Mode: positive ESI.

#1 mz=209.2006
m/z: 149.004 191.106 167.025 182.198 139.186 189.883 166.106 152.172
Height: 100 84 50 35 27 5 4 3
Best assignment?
Composition C13H25N2+; not identified further. A better scan would help confirm this. Much of the strong signal is not assigned to this ion. Retention time: 1692 s.

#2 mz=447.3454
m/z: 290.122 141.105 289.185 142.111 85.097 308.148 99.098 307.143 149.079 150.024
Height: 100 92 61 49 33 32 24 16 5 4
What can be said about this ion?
Best ion formula, uncertain: C28H47O4+. A better scan would help confirm this. Much of the strong signal is not assigned to this ion. Retention time: 1690 s.

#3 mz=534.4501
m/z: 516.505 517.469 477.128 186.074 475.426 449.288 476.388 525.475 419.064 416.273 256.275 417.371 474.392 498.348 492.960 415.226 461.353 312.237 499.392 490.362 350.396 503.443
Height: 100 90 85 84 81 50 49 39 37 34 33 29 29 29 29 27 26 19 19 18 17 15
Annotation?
Best ion formula, uncertain: C33H60NO4+. A better scan would help confirm this. Retention time: 1730 s.

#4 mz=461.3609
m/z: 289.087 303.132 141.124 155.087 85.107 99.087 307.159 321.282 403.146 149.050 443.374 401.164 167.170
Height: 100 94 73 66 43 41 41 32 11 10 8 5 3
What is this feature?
Best ion formula, uncertain: C29H49O4+. This ion alone may not settle the call. Much of the strong signal is not assigned to this ion. Retention time: 1740 s.

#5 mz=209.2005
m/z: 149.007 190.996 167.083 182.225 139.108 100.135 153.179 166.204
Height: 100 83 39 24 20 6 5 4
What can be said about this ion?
Composition C13H25N2+; not identified further. A better scan would help confirm this. Much of the strong signal is not assigned to this ion. Retention time: 1661 s.

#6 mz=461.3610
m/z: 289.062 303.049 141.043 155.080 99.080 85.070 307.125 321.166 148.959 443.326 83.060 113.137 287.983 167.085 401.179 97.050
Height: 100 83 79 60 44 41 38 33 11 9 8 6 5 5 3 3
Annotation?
Best ion formula, uncertain: C29H49O4+. A better scan would help confirm this. Much of the strong signal is not assigned to this ion. Retention time: 1653 s.

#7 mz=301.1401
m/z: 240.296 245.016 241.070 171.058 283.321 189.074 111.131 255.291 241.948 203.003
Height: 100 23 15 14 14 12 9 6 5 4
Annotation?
Best ion formula, uncertain: C16H22NaO4+. A better scan would help confirm this. Retention time: 1721 s.

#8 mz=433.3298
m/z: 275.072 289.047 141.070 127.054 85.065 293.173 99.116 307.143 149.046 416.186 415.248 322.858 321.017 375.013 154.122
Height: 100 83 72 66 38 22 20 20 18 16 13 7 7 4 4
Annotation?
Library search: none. No confident formula. By mass alone: 127.054 C10H7+, 99.116 C7H15+. Retention time: 1657 s.

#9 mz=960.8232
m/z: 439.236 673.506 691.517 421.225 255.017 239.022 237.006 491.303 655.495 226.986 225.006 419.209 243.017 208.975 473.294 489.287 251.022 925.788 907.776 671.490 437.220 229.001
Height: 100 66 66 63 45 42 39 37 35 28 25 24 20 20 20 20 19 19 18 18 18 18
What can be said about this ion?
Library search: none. No confident formula. Precursor loses H2O + NH3 to 925.788. Retention time: 1697 s.

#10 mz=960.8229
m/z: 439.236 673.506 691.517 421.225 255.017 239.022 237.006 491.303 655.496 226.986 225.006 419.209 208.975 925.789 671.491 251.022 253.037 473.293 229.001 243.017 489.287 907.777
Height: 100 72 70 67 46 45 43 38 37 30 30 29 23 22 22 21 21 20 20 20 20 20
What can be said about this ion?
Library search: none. No confident formula. Precursor loses H2O + NH3 to 925.789. Retention time: 1666 s.

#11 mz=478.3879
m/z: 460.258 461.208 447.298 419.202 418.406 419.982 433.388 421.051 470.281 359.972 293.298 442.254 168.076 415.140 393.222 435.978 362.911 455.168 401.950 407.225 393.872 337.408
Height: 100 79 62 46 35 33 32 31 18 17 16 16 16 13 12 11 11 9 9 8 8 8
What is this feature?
Best ion formula, uncertain: C29H52NO4+. A better scan would help confirm this. Much of the strong signal is not assigned to this ion. Retention time: 1719 s.

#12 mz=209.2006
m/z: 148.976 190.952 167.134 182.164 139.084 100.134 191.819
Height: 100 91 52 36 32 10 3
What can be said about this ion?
Composition C13H25N2+; not identified further. A better scan would help confirm this. Much of the strong signal is not assigned to this ion. Retention time: 1724 s.

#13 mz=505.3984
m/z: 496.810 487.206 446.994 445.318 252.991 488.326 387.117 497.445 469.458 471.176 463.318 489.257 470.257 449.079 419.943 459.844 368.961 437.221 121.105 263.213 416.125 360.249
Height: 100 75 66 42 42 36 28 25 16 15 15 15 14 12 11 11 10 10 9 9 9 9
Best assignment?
Best ion formula, uncertain: C30H53N2O4+. A better scan would help confirm this. Much of the strong signal is not assigned to this ion. Retention time: 1700 s.

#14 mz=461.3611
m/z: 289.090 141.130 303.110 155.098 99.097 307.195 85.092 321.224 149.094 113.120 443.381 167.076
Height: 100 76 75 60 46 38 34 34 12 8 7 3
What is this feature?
Best ion formula, uncertain: C29H49O4+. This ion alone may not settle the call. Much of the strong signal is not assigned to this ion. Retention time: 1673 s.

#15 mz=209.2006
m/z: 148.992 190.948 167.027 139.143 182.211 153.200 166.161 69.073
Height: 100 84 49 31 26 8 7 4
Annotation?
Composition C13H25N2+; not identified further. A better scan would help confirm this. Much of the strong signal is not assigned to this ion. Retention time: 1641 s.

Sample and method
Acquired on: LTQ Velos ETD
Sample metadata: run type: blank; method: lipidomics LC-MS/MS positive mode
Study: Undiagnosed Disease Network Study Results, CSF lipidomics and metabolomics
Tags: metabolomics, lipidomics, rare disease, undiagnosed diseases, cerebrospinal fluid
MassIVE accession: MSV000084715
